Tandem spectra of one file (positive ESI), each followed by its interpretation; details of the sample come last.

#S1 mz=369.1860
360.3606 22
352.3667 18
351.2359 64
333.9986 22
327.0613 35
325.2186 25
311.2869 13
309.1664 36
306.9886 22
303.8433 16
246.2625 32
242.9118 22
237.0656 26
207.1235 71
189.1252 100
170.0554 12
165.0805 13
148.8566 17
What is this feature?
Mass differences fit C2H4O2 to 309.1664. No formula scored well. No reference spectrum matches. RT = 1627 s Energy setting: 35.

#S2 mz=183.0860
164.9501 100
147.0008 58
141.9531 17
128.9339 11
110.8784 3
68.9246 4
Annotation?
Best ion formula, uncertain: C6H15O6+. A better scan would help confirm this. Some main peaks are unassigned, so the spectrum may be mixed. RT = 1628 s Energy setting: 35.

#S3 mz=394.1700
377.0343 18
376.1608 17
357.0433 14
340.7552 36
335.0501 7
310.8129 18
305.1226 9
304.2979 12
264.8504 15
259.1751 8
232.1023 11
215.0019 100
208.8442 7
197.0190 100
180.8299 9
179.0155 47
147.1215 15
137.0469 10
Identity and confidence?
Mass differences fit H2O to 376.1608. The ion is C16H28NO10+. A better scan would help confirm this. Some main peaks are unassigned, so the spectrum may be mixed. RT = 1632 s Energy setting: 35.

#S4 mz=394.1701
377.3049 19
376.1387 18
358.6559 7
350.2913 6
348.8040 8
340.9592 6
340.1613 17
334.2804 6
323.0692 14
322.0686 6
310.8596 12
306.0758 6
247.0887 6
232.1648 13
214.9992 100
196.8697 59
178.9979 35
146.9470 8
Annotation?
The ion is C16H28NO10+. A better scan would help confirm this. RT = 1634 s Energy setting: 35.

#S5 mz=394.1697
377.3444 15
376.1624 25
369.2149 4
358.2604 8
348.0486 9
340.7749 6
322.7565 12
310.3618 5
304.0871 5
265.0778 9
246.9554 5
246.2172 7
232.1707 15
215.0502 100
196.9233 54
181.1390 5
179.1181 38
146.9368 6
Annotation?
The ion is C16H28NO10+. A better scan would help confirm this. RT = 1637 s Energy setting: 35.

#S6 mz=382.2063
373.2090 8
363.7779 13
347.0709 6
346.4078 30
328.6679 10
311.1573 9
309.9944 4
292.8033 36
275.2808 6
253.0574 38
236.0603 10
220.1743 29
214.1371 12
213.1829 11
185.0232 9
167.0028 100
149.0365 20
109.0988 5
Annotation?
The ion is C16H32NO9+. A better scan would help confirm this. Some main peaks are unassigned, so the spectrum may be mixed. RT = 1642 s Energy setting: 35.

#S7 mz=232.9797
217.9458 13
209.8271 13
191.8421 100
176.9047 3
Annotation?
Reads as inorganic or metal-containing ion. Estimated probability 0.80. RT = 1643 s Energy setting: 35.

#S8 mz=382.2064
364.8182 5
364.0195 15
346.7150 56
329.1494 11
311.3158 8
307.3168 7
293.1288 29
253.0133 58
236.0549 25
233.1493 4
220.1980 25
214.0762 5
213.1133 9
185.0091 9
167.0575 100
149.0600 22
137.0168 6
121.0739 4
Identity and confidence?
The ion is C16H32NO9+. A better scan would help confirm this. RT = 1644 s Energy setting: 35.

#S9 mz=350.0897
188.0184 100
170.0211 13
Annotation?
Ranked ion formulas (unconfirmed): C13H20NO8S+ (score 0.10, explains 79%). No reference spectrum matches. RT = 1651 s Energy setting: 35.

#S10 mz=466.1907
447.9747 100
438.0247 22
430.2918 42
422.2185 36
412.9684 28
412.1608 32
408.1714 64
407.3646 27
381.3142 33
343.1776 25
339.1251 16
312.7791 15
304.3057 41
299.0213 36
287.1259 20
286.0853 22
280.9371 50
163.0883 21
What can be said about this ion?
Mass differences fit 3 H2O to 412.1608. No formula scored well. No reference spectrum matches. RT = 1676 s Energy setting: 35.

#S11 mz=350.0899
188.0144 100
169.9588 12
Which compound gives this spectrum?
Best ion formula, uncertain: C13H20NO8S+. A better scan would help confirm this. Estimated probability 0.82. RT = 1686 s Energy setting: 35.

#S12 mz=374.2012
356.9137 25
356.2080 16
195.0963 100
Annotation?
Ranked ion formulas (unconfirmed): C17H33N3O2PS+ (score 0.18, explains 48%). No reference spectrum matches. RT = 1689 s Energy setting: 35.

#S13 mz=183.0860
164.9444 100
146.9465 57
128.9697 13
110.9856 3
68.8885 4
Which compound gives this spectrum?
The ion is C6H15O6+. A better scan would help confirm this. Some main peaks are unassigned, so the spectrum may be mixed. The spectrum may be mixed. RT = 1696 s Energy setting: 35.

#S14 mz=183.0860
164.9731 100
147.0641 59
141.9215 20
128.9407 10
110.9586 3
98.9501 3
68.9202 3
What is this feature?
Mass differences fit 2 H2O to 147.0641. The ion is C6H15O6+. A better scan would help confirm this. Some main peaks are unassigned, so the spectrum may be mixed. RT = 1697 s Energy setting: 35.

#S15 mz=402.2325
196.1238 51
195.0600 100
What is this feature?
Ranked ion formulas (unconfirmed): C19H37N3O2PS+ (score 0.21, explains 84%). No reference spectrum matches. RT = 1698 s Energy setting: 35.

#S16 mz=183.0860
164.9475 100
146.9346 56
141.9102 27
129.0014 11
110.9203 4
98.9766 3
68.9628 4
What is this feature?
Best ion formula, uncertain: C6H15O6+. A better scan would help confirm this. Some main peaks are unassigned, so the spectrum may be mixed. RT = 1728 s Energy setting: 35.

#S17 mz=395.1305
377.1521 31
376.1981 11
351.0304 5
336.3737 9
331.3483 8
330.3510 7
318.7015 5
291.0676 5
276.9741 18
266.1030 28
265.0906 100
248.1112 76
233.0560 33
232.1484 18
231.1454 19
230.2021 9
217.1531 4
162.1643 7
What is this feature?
No formula scored well. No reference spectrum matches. RT = 1730 s Energy setting: 35.

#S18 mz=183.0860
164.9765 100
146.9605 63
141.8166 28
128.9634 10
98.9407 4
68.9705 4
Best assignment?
Best ion formula, uncertain: C6H15O6+. Some main peaks are unassigned, so the spectrum may be mixed. RT = 1731 s Energy setting: 35.

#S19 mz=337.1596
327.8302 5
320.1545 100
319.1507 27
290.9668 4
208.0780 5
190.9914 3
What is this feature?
Best ion formula, uncertain: C13H25N2O8+. This ion alone may not settle the call. Some main peaks are unassigned, so the spectrum may be mixed. RT = 1737 s Energy setting: 35.

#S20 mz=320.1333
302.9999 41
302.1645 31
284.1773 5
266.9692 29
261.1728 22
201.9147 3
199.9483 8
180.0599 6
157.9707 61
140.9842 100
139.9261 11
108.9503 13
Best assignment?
Best ion formula, uncertain: C13H22NO8+. A better scan would help confirm this. Some main peaks are unassigned, so the spectrum may be mixed. RT = 1742 s Energy setting: 35.

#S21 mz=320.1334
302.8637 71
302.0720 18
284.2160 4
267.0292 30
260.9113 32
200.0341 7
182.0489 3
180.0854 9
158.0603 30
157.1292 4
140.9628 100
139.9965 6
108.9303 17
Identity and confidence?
Best ion formula, uncertain: C13H22NO8+. A better scan would help confirm this. Some main peaks are unassigned, so the spectrum may be mixed. RT = 1745 s Energy setting: 35.

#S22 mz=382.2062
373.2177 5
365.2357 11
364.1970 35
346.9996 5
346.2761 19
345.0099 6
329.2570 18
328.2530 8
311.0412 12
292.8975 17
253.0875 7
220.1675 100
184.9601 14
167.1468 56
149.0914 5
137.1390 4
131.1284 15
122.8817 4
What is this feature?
Mass differences fit H2O to 364.1970. No formula scored well. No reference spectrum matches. RT = 1749 s Energy setting: 35.

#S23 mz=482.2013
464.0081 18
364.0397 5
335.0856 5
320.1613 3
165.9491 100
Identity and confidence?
Ranked ion formulas (unconfirmed): C19H38N3O5P2S+ (score 0.17, explains 49%). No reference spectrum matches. RT = 1760 s Energy setting: 35.

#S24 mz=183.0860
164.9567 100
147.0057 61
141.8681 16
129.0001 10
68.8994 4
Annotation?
The ion is C6H15O6+. A better scan would help confirm this. Some main peaks are unassigned, so the spectrum may be mixed. RT = 1763 s Energy setting: 35.

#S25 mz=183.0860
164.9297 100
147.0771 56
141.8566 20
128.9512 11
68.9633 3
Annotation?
Best ion formula, uncertain: C6H15O6+. A better scan would help confirm this. Some main peaks are unassigned, so the spectrum may be mixed. RT = 1767 s Energy setting: 35.

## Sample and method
Listed for the study as a whole: Petroselinum crispum, blank sample
MS platform: LTQ-FT (Thermo Fisher Scientific)
Sample: tissue: shoot; treatment: greenhouse grown, 34S labeled; cultivar: Paramount
Data set: LC-MS analysis of parsley
